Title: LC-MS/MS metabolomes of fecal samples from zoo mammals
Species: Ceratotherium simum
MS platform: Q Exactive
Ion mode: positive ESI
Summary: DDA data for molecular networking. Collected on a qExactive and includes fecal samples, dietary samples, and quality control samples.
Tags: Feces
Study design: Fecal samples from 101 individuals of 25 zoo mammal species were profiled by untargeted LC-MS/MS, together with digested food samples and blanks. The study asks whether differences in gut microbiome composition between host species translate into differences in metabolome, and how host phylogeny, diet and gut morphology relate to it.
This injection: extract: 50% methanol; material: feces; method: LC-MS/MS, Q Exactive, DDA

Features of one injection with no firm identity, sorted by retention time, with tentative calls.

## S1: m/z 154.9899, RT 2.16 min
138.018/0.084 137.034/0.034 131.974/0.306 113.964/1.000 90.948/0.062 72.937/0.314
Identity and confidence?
Likely inorganic or metal-containing ion. Estimated probability 0.80.

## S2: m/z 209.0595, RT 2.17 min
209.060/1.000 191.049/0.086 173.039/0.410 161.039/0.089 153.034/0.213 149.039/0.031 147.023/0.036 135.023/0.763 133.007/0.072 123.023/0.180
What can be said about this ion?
Mass differences fit H2O to 191.049, 2 H2O to 173.039. Tentative formulas, best first: C14H9O2+ (75% of fragment height). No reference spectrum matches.

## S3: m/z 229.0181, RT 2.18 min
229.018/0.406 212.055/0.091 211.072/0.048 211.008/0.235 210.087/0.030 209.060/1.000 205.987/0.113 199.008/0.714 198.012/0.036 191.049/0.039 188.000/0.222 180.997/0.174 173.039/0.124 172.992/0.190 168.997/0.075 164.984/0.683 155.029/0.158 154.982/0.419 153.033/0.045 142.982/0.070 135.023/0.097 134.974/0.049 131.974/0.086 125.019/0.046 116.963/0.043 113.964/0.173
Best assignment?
Likely iron adduct ion: FeC5H17O4S+. A better scan would help confirm this. Estimated probability 0.87.

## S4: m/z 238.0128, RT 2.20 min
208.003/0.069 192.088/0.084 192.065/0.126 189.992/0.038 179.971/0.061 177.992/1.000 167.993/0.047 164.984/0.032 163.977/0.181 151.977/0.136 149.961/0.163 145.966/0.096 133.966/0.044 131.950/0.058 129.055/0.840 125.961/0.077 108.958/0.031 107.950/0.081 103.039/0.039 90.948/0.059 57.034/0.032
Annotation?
Likely inorganic or metal-containing ion. Estimated probability 0.80.

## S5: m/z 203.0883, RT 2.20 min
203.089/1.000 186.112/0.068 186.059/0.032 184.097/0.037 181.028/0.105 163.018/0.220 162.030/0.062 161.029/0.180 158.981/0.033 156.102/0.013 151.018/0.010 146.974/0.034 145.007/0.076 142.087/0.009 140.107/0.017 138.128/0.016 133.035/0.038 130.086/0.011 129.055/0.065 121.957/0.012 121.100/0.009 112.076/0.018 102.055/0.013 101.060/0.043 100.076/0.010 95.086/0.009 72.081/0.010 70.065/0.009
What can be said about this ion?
Composition C7H16NaO5+; not identified further. Another ion of the same compound would help confirm this.

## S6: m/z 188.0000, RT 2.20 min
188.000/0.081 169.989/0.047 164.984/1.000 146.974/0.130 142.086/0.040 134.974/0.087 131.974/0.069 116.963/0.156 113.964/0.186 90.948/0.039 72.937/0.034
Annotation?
Likely inorganic or metal-containing ion. Estimated probability 0.80.

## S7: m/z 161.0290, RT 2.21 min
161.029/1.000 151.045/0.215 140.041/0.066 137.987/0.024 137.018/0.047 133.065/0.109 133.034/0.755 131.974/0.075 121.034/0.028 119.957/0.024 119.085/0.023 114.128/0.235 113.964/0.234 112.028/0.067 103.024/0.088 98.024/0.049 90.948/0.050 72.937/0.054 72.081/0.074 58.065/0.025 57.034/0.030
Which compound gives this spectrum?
Mass differences fit CO to 133.034. No confident formula. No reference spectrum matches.

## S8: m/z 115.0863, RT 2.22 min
115.086/1.000(C5H11N2O+ (precursor)) 87.092/0.141(C4H11N2+) 58.065/0.208(C3H8N+) 56.050/0.030(C3H6N+)
What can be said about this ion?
[M+H]+ of C5H10N2O; best candidate, uncertain: 1,3-Dimethyl-2-imidazolidinone, CN1CCN(C)C1=O. Estimated probability 0.68.
Structure candidates for C5H10N2O [M+H]+, most likely first: 1,3-Dimethyl-2-imidazolidinone, CN1CCN(C)C1=O, p=0.68 | 1-methylpiperazin-2-one, CN1CCNCC1=O, p=0.07 | other, p=0.25

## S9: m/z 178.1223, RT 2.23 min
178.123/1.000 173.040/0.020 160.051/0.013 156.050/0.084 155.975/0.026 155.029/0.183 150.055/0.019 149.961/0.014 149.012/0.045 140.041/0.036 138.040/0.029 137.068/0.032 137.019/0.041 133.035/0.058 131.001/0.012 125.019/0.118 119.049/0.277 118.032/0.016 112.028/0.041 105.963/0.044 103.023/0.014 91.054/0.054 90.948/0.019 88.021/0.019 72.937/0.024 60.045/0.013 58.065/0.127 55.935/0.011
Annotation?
Tentative composition C11H16NO+.

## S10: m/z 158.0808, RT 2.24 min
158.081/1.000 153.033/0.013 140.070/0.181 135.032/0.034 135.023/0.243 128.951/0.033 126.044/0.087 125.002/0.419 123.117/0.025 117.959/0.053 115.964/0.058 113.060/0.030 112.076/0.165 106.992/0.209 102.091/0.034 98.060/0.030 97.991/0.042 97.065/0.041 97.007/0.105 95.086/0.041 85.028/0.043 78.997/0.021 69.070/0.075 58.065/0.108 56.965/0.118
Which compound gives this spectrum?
Composition C7H12NO3+; not identified further. A better scan would help confirm this.

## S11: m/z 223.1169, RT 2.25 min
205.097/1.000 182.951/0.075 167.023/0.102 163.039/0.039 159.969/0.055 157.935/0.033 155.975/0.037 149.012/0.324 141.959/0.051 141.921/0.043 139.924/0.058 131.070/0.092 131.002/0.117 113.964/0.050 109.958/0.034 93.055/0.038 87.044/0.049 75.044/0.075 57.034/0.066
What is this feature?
Tentative composition C9H19O6+. Another ion of the same compound would help confirm this. Much of the strong signal is not assigned to this ion.

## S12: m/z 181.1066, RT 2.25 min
163.018/0.626 162.054/0.094 158.048/0.127 157.935/0.208 157.052/0.060 151.018/0.060 145.008/0.236 140.040/0.077 139.989/0.097 139.924/0.522 136.076/0.060 135.080/0.056 135.032/0.110 134.036/0.053 131.070/0.099(C6H11O3+) 116.972/0.155 111.968/0.160 107.070/0.094(C4H11O3+) 98.975/0.066 97.991/0.188 93.055/0.065(C3H9O3+) 89.060/1.000(C4H9O2+) 87.044/0.125(C4H7O2+) 75.044/0.366(C3H7O2+) 71.049/0.859(C4H7O+) 59.049/0.508(C3H7O+) 57.034/0.500(C3H5O+) 56.965/0.226
Annotation?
Ion C7H17O5+, likely [M+H]+ of C7H16O5; structure open. A better scan would help confirm this. Estimated probability 0.79.

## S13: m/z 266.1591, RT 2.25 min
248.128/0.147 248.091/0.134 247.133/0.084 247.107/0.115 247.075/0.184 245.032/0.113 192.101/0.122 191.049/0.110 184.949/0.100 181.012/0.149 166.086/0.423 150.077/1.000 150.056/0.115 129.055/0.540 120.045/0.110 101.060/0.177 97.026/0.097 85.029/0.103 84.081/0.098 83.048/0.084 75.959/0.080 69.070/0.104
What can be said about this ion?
Tentative composition C11H24NO6+. The call may need more than this one scan.

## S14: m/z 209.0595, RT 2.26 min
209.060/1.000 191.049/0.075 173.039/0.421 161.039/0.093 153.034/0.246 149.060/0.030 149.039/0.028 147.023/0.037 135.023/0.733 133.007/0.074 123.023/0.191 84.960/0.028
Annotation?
Mass differences fit H2O to 191.049, 2 H2O to 173.039. Tentative formulas, best first: C14H9O2+ (74% of fragment height). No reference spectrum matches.

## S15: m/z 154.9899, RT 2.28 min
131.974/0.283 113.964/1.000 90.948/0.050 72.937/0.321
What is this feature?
Likely inorganic or metal-containing ion. Estimated probability 0.80.
